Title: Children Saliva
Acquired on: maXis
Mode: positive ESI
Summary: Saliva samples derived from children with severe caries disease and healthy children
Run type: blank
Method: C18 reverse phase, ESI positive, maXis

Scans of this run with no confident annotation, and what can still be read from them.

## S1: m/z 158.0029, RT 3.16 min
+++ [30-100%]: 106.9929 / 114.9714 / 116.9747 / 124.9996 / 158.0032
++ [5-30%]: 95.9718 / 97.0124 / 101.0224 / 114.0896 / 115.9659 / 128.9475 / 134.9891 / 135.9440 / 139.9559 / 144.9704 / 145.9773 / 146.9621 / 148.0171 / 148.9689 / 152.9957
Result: Reads as inorganic or metal-containing ion. This scan alone may not settle the call. (p = 0.78)

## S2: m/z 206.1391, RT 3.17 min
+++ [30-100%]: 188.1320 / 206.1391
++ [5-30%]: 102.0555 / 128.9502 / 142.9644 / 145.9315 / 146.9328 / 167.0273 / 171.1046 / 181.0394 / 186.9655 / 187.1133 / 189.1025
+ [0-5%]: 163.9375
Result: Tentative composition C9H20NO4+.

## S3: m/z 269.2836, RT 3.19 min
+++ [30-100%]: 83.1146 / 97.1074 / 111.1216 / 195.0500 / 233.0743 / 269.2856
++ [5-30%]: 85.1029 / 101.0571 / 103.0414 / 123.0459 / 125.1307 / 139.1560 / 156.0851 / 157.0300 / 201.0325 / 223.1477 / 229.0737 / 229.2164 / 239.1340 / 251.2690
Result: Tentative composition C18H37O+. Much of the strong signal is not assigned to this ion.

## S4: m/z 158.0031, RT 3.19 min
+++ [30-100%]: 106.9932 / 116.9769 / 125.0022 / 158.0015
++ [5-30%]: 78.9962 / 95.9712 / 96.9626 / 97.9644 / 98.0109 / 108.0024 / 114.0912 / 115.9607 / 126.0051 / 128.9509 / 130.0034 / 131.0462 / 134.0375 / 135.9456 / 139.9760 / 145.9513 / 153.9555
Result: Reads as inorganic or metal-containing ion. This scan alone may not settle the call. (p = 0.71)

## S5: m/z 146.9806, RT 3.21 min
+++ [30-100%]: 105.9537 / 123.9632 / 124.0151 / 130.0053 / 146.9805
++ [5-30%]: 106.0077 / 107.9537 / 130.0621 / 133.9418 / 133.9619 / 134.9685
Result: Reads as inorganic or metal-containing ion. (p = 0.80)

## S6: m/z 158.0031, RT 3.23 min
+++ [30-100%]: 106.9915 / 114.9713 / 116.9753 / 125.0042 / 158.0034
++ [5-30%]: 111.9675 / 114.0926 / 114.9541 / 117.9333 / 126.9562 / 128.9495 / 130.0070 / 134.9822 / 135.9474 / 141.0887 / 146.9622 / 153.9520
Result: Reads as inorganic or metal-containing ion. This scan alone may not settle the call. (p = 0.73)

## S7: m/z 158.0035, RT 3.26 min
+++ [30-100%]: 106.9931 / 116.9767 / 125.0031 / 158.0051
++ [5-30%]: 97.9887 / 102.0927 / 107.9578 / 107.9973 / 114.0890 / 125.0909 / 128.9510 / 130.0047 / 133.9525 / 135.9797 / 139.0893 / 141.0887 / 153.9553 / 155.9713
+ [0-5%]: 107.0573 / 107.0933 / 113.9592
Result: Reads as inorganic or metal-containing ion. This scan alone may not settle the call. (p = 0.66)

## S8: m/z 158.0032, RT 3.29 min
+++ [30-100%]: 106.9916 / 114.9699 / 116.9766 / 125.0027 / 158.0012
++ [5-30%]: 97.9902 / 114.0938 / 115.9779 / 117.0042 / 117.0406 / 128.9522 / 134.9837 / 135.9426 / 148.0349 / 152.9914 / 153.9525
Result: Reads as inorganic or metal-containing ion. This scan alone may not settle the call. (p = 0.70)

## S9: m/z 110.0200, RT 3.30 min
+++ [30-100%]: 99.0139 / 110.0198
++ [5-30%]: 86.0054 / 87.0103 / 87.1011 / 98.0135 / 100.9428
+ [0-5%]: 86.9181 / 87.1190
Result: Likely magnesium adduct ion: MgC2H7O2Na+. This scan alone may not settle the call. (p = 0.75)

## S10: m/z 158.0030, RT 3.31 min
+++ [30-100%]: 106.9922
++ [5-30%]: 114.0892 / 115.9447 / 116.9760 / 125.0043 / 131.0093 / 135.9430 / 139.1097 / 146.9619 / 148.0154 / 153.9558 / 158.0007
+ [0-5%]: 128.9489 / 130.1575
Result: Reads as inorganic or metal-containing ion. This scan alone may not settle the call. (p = 0.61)

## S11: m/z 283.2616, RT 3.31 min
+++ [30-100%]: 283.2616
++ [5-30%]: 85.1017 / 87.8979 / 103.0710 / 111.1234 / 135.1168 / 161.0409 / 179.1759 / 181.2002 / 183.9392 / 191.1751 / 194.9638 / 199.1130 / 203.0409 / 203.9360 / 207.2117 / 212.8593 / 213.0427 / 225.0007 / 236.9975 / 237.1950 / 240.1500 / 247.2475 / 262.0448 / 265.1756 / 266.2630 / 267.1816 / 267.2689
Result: Composition C18H35O2+; not identified further. This scan alone may not settle the call. Much of the strong signal is not assigned to this ion.

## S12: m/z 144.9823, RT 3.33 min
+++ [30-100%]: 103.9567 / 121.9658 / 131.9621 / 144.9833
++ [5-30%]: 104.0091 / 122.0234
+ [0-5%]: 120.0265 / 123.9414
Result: Reads as inorganic or metal-containing ion. (p = 0.80)

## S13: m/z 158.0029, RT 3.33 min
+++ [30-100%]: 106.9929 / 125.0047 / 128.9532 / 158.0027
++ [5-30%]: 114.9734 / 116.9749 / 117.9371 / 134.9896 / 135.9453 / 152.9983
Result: Reads as inorganic or metal-containing ion. This scan alone may not settle the call. (p = 0.75)

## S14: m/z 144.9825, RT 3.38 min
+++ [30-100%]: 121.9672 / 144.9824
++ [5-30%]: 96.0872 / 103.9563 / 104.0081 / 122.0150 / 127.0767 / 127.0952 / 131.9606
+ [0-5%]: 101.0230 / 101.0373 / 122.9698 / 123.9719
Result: Likely iron adduct ion: FeC3H7NO2+. (p = 0.96)

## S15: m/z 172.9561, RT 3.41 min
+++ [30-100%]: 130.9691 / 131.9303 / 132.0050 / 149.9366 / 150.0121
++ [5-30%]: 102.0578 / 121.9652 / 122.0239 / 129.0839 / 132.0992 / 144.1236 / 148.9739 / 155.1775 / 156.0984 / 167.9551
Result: Reads as inorganic or metal-containing ion. This scan alone may not settle the call. (p = 0.78)

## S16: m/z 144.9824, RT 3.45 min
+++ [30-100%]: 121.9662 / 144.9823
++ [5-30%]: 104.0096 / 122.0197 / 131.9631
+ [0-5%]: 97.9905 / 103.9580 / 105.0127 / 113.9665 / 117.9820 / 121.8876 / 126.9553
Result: Likely iron adduct ion: FeC3H7NO2+. This scan alone may not settle the call. (p = 0.94)

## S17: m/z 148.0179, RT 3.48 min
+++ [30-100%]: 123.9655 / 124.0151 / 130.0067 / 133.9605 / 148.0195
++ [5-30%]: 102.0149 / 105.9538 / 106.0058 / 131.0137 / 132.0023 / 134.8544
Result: Reads as inorganic or metal-containing ion. (p = 0.80)

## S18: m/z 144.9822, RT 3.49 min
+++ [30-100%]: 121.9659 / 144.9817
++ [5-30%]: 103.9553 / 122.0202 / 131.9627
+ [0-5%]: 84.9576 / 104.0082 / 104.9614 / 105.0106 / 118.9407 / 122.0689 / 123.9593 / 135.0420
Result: Likely iron adduct ion: FeC3H7NO2+. This scan alone may not settle the call. (p = 0.94)

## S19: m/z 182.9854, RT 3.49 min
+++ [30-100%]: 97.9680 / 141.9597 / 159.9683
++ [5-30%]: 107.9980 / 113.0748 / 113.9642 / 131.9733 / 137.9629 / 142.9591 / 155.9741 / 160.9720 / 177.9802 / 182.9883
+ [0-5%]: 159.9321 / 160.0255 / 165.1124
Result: Reads as inorganic or metal-containing ion. (p = 0.80)
